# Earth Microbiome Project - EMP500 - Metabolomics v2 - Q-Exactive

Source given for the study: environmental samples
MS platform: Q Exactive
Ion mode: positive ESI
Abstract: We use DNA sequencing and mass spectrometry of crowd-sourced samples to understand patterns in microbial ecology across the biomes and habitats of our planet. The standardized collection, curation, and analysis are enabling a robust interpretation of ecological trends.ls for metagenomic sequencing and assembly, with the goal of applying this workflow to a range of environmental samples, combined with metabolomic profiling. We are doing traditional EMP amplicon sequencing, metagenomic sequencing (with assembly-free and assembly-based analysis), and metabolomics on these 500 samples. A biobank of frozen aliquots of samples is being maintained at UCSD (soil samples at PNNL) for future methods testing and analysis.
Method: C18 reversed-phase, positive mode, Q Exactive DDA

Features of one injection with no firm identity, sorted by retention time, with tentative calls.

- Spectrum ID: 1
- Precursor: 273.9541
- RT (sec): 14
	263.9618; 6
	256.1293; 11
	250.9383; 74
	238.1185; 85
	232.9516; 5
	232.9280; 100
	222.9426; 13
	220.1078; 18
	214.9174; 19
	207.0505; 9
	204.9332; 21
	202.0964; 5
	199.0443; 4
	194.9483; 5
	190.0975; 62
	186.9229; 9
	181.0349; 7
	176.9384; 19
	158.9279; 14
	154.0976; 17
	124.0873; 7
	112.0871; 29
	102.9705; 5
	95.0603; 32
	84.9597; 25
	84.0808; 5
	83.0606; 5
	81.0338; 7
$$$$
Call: Reads as inorganic or metal-containing ion. A better scan would help confirm this. Estimated probability 0.78.

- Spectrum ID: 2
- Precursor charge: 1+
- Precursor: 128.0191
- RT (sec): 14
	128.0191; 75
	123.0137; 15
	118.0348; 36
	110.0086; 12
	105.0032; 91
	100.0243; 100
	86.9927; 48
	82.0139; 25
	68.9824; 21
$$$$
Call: Reads as magnesium adduct ion (MgC3H6NO3+). Estimated probability 0.73.

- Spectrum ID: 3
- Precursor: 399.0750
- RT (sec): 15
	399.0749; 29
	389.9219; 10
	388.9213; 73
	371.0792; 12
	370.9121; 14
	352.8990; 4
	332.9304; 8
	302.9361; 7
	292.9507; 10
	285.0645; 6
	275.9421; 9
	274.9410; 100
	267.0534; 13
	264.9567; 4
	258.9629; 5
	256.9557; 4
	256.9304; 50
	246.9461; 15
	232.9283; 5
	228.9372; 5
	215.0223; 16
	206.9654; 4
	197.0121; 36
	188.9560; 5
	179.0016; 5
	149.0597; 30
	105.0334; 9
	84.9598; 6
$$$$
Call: Reads as inorganic or metal-containing ion. Estimated probability 0.80.

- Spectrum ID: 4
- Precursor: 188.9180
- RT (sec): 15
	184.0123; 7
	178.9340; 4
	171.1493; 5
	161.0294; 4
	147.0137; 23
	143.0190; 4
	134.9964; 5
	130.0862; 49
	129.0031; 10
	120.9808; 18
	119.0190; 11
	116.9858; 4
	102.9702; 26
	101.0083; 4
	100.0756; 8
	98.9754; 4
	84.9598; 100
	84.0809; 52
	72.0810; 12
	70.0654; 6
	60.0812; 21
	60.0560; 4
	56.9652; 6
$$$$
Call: Reads as inorganic or metal-containing ion. Estimated probability 0.80.

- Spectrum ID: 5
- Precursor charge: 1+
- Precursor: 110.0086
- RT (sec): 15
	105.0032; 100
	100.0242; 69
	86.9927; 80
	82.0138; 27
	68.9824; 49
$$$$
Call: Reads as magnesium adduct ion (MgC3H4NO2+). Estimated probability 0.97.

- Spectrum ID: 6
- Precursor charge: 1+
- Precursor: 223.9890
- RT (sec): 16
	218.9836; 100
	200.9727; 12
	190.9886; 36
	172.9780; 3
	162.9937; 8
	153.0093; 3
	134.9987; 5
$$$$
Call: Reads as metal adduct ion. Estimated probability 0.58.

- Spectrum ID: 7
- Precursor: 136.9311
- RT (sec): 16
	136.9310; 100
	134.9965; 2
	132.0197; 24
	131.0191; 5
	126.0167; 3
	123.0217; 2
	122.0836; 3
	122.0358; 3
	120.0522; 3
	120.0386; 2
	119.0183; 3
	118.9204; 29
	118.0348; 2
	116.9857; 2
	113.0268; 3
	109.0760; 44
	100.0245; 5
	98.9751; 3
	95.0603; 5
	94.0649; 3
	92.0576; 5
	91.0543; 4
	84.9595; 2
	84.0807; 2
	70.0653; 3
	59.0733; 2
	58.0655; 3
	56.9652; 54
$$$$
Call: Mass differences fit H2O to 118.9204, HPO3 to 56.9652.

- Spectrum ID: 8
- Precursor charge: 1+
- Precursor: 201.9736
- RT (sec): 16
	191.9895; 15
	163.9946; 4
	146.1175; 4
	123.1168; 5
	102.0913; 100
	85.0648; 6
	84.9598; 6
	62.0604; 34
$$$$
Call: Not annotated.

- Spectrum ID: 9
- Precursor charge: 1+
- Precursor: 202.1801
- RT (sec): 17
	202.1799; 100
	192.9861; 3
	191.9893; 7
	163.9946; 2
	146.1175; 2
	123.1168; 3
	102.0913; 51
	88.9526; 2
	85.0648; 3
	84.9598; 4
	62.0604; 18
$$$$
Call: [M+H]+ of C11H23NO2, probably 4-Hydroxy-1-(2-hydroxyethyl)-2,2,6,6-tetramethylpiperidine, CC1(C)CC(O)CC(C)(C)N1CCO. Estimated probability 0.76.
Fragment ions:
- 202.1799 C11H24NO2+ precursor
- 123.1168 C9H15+ (loss of C2H9NO2)
- 102.0913 C5H12NO+ (loss of C6H12O)
- 85.0648 C5H9O+ (loss of C6H15NO)
- 62.0604 C2H8NO+ (loss of C9H16O)
Structure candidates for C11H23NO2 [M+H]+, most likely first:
- 4-Hydroxy-1-(2-hydroxyethyl)-2,2,6,6-tetramethylpiperidine, CC1(C)CC(O)CC(C)(C)N1CCO, p=0.76
- 1-(2-hydroxyethyl)-2,2,5,6-tetramethylpiperidin-4-ol, CC1C(O)CC(C)(C)N(CCO)C1C, p=0.04
- 1-(2-hydroxyethyl)-2,2,5,5-tetramethylpiperidin-4-ol, CC1(C)CN(CCO)C(C)(C)CC1O, p=0.04
- something else, p=0.16

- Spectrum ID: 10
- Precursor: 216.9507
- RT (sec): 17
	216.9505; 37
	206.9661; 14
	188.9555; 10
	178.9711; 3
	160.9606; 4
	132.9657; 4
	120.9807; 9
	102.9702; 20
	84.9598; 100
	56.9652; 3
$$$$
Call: Reads as inorganic or metal-containing ion. Estimated probability 0.80.

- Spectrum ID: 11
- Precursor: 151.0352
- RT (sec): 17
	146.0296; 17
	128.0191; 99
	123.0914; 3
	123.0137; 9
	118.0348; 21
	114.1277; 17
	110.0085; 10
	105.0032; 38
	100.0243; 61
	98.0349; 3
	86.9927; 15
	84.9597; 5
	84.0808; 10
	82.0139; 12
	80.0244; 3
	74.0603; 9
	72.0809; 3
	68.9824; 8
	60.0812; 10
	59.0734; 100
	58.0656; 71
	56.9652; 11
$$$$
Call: Reads as magnesium adduct ion (MgC5H7N2O2+). A better scan would help confirm this. Estimated probability 0.77.

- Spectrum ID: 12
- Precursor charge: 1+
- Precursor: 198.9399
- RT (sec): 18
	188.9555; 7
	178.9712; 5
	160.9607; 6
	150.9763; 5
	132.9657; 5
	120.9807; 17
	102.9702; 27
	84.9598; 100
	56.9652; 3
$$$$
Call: Reads as inorganic or metal-containing ion. Estimated probability 0.80.

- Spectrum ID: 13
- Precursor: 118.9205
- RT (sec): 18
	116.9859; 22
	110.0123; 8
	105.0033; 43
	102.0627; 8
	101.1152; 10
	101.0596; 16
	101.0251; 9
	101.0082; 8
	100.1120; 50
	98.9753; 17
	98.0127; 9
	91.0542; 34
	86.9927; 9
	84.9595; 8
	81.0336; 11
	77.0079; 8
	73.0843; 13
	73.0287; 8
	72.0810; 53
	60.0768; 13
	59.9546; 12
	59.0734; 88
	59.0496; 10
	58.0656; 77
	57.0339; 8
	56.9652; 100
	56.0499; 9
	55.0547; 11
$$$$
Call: No confident match or formula.

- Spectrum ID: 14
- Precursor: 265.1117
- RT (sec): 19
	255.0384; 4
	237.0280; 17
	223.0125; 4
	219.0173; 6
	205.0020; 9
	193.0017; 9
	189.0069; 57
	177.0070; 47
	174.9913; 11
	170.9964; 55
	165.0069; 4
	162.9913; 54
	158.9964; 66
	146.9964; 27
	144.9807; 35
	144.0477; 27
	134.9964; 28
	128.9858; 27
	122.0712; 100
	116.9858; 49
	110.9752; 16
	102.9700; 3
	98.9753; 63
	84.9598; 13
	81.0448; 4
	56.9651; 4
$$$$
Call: Composition C12H17N4OS+; not identified further. A better scan would help confirm this. Some main peaks are unassigned, so the spectrum may be mixed.

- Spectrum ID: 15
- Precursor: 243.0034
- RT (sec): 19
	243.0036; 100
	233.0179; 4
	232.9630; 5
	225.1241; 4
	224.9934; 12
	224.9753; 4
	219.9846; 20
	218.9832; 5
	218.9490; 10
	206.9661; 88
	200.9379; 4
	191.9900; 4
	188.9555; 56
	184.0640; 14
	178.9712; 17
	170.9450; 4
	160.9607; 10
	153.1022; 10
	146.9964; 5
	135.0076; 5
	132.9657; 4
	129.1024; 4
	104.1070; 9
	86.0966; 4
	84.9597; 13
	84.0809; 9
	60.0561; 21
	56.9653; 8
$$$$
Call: Mass differences fit H2O to 224.9934.

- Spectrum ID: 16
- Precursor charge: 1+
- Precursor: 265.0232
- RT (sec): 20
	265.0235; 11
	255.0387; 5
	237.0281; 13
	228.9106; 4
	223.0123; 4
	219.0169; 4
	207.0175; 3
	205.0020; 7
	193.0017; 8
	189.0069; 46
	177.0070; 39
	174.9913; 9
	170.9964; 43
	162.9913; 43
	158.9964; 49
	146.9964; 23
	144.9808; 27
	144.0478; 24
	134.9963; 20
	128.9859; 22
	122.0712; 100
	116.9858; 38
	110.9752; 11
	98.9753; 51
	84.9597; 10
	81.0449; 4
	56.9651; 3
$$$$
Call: Reads as calcium adduct ion (CaC7H13O8+). A better scan would help confirm this. Estimated probability 0.90.

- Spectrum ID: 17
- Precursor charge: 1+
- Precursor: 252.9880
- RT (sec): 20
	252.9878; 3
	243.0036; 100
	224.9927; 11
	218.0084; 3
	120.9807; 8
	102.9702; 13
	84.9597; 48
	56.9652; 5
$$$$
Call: Reads as calcium adduct ion (CaC6H5N4O5+). Estimated probability 0.62.

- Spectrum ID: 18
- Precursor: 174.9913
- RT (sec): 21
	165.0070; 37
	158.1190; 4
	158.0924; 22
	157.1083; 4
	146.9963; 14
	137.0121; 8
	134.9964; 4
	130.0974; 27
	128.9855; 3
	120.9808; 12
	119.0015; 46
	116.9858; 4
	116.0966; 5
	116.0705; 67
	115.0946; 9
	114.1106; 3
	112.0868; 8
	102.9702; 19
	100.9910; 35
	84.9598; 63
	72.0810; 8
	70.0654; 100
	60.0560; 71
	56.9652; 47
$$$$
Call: Reads as calcium adduct ion (CaC4H7O5+). Estimated probability 0.59.

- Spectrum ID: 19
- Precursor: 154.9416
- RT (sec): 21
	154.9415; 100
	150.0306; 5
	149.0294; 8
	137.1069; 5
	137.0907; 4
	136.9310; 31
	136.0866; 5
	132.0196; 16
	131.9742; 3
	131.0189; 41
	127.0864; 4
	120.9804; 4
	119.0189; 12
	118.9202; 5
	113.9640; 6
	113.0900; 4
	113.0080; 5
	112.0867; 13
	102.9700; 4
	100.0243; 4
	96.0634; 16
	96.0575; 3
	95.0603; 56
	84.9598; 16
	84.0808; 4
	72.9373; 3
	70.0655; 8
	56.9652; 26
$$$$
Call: Reads as inorganic or metal-containing ion. A better scan would help confirm this. Estimated probability 0.78.
